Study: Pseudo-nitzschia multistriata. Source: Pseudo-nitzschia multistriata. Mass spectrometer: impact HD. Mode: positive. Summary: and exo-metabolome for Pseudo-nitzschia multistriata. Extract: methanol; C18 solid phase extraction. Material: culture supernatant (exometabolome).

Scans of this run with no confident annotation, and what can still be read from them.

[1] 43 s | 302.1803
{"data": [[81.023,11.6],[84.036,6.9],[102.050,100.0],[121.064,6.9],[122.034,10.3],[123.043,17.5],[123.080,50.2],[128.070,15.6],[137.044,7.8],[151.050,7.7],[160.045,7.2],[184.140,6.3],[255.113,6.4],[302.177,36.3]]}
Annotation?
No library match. No formula scored well.

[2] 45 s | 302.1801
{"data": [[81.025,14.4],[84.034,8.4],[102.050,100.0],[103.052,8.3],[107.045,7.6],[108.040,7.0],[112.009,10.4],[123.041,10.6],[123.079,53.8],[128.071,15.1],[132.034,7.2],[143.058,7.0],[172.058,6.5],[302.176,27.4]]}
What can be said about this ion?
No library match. No formula scored well. Small ions: 128.071 C6H10NO2+.

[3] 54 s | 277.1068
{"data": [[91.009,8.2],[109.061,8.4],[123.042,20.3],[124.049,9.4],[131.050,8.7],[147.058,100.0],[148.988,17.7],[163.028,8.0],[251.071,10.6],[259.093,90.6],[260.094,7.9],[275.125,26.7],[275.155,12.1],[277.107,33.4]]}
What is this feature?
The ion is C15H17O5+. A better scan would help confirm this. Much of the strong signal is not assigned to this ion.

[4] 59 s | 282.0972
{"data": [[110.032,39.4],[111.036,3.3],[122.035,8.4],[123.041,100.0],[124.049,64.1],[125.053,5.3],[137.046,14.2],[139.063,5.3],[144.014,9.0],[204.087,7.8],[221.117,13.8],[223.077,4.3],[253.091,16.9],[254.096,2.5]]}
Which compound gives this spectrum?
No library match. No formula scored well. Small ions: 137.046 C5H5N4O+, 122.035 C5H4N3O+.

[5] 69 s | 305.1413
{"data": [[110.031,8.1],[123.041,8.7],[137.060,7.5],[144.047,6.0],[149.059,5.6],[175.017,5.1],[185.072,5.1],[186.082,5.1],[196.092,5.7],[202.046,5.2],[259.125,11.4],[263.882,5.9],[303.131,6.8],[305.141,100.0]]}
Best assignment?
Best ion formula, uncertain: C15H18FN4O2+.

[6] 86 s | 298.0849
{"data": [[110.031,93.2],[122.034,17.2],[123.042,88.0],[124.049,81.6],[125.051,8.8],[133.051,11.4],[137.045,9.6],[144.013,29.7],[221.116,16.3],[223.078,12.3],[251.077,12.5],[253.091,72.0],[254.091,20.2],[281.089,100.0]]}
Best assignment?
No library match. No formula scored well. Small ions: 133.051 C6H5N4+.

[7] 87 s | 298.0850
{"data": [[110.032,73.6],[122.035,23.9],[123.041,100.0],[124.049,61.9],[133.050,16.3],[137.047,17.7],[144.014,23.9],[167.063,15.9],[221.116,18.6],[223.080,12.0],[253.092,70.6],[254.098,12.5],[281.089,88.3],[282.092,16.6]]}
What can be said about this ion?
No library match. No formula scored well. Small ions: 122.035 C5H4N3O+.

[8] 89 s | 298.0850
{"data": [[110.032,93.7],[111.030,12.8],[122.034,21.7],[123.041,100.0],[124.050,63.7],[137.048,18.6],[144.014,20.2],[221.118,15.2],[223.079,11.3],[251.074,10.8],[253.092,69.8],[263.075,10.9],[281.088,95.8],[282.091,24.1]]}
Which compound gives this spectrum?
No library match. No formula scored well. Small ions: 124.050 C5H6N3O+.

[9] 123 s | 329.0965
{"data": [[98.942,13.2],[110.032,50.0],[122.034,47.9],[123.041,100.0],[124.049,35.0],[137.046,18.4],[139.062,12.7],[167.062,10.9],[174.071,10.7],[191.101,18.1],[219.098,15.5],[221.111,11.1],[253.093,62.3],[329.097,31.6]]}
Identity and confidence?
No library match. No formula scored well. Small ions: 139.062 C5H7N4O+, 137.046 C5H5N4O+.

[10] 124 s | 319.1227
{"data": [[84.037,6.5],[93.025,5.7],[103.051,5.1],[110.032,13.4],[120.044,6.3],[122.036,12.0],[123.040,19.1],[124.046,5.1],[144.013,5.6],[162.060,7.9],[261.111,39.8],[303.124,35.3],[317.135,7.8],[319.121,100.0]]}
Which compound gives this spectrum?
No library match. No formula scored well. Small ions: 120.044 C7H6NO+.

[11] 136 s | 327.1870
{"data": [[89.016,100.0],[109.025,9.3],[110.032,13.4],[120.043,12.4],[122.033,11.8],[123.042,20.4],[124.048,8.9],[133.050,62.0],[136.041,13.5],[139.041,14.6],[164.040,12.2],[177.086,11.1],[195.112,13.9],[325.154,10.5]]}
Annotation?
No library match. No formula scored well.

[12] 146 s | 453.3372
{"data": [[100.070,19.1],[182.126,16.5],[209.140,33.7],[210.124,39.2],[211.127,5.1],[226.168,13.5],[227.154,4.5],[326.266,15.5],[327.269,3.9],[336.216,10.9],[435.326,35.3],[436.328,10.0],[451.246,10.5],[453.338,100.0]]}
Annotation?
Best ion formula, uncertain: C30H45O3+. A better scan would help confirm this.

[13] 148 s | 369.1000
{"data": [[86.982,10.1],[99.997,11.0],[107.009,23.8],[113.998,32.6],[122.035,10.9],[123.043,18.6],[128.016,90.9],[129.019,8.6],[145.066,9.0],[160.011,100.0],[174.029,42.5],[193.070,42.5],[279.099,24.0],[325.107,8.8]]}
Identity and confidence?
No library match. No formula scored well. Small ions: 122.035 C5H4N3O+.

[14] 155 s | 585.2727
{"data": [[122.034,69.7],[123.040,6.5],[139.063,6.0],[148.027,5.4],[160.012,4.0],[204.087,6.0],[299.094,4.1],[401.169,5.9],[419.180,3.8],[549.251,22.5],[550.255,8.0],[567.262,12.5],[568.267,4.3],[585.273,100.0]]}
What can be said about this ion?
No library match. No formula scored well. Neutral losses: H2O to 567.262, 2 H2O to 549.251.

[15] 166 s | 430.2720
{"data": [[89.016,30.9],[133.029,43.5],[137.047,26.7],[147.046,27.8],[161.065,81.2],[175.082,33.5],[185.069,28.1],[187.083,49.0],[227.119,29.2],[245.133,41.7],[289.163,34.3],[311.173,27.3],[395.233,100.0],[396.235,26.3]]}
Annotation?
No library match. No formula scored well. Neutral losses: H2O + NH3 to 395.233.

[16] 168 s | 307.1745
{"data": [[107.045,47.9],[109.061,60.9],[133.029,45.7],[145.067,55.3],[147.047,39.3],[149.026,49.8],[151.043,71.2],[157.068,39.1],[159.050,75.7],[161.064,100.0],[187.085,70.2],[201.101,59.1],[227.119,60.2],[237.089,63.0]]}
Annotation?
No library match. No formula scored well.

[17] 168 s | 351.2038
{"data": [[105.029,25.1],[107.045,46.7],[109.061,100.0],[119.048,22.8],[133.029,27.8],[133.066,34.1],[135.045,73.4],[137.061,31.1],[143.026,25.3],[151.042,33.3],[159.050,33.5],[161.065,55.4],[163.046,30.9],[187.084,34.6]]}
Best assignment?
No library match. No formula scored well.

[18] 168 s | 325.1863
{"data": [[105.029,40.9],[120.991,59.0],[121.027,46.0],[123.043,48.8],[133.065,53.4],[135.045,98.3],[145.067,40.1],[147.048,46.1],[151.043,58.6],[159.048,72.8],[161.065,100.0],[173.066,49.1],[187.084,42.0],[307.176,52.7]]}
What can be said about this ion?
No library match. No formula scored well. Neutral losses: H2O to 307.176.

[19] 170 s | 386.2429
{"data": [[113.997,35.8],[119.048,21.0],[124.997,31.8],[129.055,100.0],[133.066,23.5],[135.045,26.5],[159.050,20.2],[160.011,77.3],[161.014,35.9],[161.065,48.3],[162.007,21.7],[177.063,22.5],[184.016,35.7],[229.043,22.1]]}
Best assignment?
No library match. No formula scored well. Small ions: 129.055 C6H9O3+.

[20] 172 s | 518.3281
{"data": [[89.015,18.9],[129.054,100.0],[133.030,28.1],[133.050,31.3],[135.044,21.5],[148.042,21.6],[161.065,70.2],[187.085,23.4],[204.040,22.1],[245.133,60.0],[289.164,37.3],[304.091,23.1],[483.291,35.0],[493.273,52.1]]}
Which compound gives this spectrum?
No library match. No formula scored well. Neutral losses: H2O + NH3 to 483.291. Small ions: 133.050 C5H9O4+, 129.054 C6H9O3+.

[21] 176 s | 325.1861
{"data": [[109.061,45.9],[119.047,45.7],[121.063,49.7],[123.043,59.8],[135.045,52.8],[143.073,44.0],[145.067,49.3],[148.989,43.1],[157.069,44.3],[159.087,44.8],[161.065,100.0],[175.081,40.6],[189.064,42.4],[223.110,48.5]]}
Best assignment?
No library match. No formula scored well.

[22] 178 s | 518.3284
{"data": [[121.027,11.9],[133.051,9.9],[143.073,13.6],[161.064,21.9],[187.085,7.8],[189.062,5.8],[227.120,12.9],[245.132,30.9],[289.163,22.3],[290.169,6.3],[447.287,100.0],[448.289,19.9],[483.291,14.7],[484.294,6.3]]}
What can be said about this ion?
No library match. No formula scored well. Neutral losses: H2O + NH3 to 483.291. Small ions: 133.051 C6H5N4+.

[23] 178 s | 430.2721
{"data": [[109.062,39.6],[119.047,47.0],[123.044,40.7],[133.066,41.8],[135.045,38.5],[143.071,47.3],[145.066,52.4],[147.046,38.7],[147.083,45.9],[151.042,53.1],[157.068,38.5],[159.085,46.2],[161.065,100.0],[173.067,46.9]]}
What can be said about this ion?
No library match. No formula scored well. Small ions: 123.044 C7H7O2+.

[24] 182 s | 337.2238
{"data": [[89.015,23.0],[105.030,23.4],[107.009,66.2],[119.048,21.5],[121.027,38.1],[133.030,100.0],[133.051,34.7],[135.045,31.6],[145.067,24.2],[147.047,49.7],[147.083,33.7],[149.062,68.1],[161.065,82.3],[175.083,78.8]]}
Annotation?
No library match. No formula scored well. Small ions: 133.051 C6H5N4+.

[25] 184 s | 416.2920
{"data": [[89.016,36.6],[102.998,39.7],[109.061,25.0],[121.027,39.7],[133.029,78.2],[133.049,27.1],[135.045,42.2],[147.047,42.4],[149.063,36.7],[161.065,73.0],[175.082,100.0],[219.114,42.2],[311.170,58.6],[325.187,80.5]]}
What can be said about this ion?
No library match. No formula scored well. Small ions: 133.049 C5H9O4+.

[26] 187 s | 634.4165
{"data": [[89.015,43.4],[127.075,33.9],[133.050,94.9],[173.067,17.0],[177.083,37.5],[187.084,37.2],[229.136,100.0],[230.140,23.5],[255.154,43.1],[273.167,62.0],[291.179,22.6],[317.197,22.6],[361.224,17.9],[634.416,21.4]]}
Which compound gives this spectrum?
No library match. No formula scored well.

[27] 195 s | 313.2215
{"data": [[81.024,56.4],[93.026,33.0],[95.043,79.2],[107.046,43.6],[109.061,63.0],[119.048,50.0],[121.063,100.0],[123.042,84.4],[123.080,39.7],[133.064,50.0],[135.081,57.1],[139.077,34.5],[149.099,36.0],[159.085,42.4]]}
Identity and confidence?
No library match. No formula scored well.

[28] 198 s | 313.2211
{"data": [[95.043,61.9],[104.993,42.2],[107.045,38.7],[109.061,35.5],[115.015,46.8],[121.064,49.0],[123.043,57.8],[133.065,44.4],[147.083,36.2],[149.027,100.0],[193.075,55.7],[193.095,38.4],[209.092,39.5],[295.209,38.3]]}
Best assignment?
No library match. No formula scored well. Neutral losses: H2O to 295.209.

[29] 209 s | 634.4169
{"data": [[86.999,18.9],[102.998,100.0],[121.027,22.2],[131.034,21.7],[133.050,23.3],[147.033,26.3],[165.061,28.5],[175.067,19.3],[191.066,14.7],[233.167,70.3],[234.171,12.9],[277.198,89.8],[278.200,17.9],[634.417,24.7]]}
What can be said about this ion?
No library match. No formula scored well. Small ions: 133.050 C5H9O4+, 131.034 C5H7O4+.
